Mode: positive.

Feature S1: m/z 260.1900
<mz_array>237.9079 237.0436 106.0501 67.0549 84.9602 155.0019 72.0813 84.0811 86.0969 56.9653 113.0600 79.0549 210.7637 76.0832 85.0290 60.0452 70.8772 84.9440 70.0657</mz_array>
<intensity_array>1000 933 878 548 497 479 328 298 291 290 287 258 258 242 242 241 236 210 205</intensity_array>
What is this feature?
Small ions: 86.0969 C5H12N+, 84.0811 C5H10N+, 72.0813 C4H10N+, 67.0549 C5H7+, 60.0452 C2H6NO+. RT = 3.2 min

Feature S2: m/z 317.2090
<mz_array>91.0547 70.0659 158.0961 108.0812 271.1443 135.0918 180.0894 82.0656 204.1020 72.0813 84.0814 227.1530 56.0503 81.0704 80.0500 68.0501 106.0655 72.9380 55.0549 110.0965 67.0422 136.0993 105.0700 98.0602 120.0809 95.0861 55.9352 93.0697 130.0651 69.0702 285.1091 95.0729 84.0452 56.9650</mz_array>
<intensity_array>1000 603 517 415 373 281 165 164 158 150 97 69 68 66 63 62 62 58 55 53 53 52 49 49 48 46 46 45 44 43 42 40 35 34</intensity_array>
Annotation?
Small ions: 108.0812 C7H10N+, 91.0547 C7H7+, 82.0656 C5H8N+, 72.0813 C4H10N+, 70.0659 C4H8N+. RT = 3.2 min

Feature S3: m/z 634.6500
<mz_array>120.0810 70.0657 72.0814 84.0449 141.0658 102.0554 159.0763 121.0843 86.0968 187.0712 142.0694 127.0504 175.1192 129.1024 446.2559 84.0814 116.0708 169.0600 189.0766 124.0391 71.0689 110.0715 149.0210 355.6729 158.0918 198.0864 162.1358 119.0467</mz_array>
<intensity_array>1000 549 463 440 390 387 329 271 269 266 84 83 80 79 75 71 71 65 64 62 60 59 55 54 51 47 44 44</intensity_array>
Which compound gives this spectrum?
Ranked ion formulas (unconfirmed): C42H84NO2+ 0.52. Assuming C42H84NO2+: fragment formulas: 120.0810 C8H10N+, 72.0814 C4H10N+, 70.0657 C4H8N+. RT = 3.2 min

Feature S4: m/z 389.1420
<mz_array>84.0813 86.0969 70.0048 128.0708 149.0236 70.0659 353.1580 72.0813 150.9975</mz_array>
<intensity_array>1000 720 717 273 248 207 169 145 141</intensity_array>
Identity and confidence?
Small ions: 86.0969 C5H12N+, 84.0813 C5H10N+, 72.0813 C4H10N+, 70.0659 C4H8N+. RT = 3.2 min

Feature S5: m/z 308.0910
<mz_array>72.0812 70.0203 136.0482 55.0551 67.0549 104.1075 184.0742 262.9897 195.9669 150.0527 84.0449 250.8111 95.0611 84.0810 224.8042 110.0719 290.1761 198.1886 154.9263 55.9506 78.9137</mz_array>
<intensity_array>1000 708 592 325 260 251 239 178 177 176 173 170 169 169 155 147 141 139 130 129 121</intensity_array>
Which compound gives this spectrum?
Ion formula probably C17H11N5Na+. A better scan would help confirm this. RT = 3.2 min

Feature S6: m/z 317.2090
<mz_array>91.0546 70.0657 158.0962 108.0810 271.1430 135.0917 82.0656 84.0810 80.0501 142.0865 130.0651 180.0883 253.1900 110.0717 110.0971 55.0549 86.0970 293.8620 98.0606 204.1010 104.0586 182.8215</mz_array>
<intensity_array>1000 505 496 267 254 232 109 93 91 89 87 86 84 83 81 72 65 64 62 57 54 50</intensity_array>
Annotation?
Small ions: 108.0810 C7H10N+, 91.0546 C7H7+, 84.0810 C5H10N+, 82.0656 C5H8N+, 70.0657 C4H8N+. RT = 3.1 min

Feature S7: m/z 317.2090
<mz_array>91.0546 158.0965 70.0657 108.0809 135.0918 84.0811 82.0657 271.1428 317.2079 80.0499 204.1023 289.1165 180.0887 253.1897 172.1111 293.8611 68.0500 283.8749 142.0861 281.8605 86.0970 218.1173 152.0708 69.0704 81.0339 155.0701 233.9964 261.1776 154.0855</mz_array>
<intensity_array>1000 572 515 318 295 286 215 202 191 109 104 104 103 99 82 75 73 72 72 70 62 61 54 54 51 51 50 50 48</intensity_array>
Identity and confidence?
Small ions: 108.0809 C7H10N+, 91.0546 C7H7+, 84.0811 C5H10N+, 82.0657 C5H8N+, 70.0657 C4H8N+. RT = 3.2 min

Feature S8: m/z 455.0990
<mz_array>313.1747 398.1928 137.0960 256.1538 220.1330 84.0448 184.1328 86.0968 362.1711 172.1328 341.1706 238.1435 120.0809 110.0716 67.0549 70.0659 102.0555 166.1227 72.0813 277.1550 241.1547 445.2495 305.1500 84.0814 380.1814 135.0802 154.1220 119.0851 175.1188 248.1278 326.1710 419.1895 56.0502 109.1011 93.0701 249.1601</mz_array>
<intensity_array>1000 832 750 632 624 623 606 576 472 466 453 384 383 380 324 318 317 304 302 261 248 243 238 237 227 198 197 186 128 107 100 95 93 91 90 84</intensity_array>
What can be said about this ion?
Small ions: 120.0809 C8H10N+, 86.0968 C5H12N+, 84.0448 C4H6NO+, 70.0659 C4H8N+, 67.0549 C5H7+. RT = 3.3 min

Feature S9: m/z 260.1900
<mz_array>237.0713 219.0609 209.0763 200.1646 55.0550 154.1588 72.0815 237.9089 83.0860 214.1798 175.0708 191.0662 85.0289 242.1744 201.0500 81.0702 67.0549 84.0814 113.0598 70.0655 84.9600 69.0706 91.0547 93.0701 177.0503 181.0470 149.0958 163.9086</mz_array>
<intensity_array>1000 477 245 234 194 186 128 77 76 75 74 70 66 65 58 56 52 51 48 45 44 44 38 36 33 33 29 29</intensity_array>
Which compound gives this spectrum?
Small ions: 154.1588 C10H20N+, 83.0860 C6H11+, 81.0702 C6H9+, 72.0815 C4H10N+, 55.0550 C4H7+. RT = 3.3 min

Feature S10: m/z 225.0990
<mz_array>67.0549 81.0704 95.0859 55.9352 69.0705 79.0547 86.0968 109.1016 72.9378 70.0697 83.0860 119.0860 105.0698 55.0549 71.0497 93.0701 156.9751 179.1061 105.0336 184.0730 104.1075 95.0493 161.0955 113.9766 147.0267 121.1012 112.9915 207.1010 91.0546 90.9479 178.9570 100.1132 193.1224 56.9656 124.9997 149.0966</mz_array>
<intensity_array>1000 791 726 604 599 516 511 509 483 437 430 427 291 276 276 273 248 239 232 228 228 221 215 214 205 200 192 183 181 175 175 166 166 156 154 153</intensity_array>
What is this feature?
Small ions: 95.0859 C7H11+, 81.0704 C6H9+, 79.0547 C6H7+, 69.0705 C5H9+, 67.0549 C5H7+. Ranked ion formulas (unconfirmed): C9H13N4O3+ 0.18. RT = 3.3 min

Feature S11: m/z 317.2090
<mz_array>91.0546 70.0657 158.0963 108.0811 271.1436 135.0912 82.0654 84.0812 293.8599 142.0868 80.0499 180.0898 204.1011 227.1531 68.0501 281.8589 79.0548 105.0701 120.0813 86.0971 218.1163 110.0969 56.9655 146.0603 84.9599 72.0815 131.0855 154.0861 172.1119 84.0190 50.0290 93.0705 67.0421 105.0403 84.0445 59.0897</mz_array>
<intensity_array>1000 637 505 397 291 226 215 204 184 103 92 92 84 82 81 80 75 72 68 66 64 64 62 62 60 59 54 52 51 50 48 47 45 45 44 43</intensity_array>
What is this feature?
Small ions: 108.0811 C7H10N+, 91.0546 C7H7+, 84.0812 C5H10N+, 82.0654 C5H8N+, 70.0657 C4H8N+. RT = 3.2 min

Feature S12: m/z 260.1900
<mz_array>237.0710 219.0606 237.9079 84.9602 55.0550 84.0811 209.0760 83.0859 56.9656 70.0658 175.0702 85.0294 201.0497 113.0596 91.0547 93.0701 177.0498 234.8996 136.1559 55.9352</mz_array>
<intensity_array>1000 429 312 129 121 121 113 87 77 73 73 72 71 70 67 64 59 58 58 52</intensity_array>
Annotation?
Small ions: 84.0811 C5H10N+, 83.0859 C6H11+, 70.0658 C4H8N+, 55.0550 C4H7+. RT = 3.2 min

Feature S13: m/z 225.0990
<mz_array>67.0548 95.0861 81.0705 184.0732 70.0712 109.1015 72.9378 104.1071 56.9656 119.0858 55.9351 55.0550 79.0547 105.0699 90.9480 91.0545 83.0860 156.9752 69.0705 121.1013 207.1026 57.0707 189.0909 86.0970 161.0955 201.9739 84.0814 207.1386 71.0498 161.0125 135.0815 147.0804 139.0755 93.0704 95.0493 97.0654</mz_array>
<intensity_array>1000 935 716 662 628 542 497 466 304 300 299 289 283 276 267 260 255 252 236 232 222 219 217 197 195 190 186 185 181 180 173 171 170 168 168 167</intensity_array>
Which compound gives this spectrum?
Mass differences fit C2H8NO4P to 84.0814. Small ions: 109.1015 C8H13+, 104.1071 C5H14NO+, 95.0861 C7H11+, 81.0705 C6H9+, 67.0548 C5H7+. Ranked ion formulas (unconfirmed): C9H13N4O3+ 0.19. RT = 3.2 min

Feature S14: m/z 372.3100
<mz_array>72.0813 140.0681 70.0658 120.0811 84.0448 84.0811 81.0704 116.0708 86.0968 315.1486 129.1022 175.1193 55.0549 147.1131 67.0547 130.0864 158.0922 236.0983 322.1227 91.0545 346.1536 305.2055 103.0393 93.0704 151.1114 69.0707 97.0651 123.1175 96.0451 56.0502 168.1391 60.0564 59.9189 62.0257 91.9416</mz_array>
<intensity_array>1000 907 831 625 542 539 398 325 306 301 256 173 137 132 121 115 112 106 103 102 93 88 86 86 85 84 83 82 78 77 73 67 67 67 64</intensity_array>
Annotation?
Ion formula probably C21H42NO4+. A better scan would help confirm this. Estimated probability 0.72. RT = 3.2 min

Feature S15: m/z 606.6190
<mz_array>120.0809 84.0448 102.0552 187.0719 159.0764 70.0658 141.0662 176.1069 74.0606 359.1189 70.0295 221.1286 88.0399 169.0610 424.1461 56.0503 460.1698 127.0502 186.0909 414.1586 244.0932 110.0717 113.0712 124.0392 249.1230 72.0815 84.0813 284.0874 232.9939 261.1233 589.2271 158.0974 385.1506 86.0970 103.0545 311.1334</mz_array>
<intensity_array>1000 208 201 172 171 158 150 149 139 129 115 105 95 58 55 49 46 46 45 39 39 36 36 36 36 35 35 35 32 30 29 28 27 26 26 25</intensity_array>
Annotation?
Small ions: 120.0809 C8H10N+, 102.0552 C4H8NO2+, 84.0448 C4H6NO+, 74.0606 C3H8NO+, 70.0658 C4H8N+. Ranked ion formulas (unconfirmed): C40H80NO2+ 0.53. RT = 3.2 min

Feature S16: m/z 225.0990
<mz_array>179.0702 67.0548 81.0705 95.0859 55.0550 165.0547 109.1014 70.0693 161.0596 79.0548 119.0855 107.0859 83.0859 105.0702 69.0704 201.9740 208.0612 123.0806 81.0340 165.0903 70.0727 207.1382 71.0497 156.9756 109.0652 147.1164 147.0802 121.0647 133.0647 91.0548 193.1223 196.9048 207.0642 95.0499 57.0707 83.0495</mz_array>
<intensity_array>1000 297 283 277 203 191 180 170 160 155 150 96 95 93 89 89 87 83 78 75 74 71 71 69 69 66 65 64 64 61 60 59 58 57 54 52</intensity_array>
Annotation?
Likely calcium adduct ion: CaC5H19N3O4+. Estimated probability 0.58. RT = 3.1 min

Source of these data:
Organism: Papio
Acquired on: Q Exactive
Study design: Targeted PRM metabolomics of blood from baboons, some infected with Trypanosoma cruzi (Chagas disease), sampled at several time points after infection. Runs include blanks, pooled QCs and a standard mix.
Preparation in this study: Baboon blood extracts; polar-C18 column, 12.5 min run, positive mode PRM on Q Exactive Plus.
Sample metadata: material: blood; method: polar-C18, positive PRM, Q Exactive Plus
Dataset: Massive UTEP BB Pos PRM 04192019
Repository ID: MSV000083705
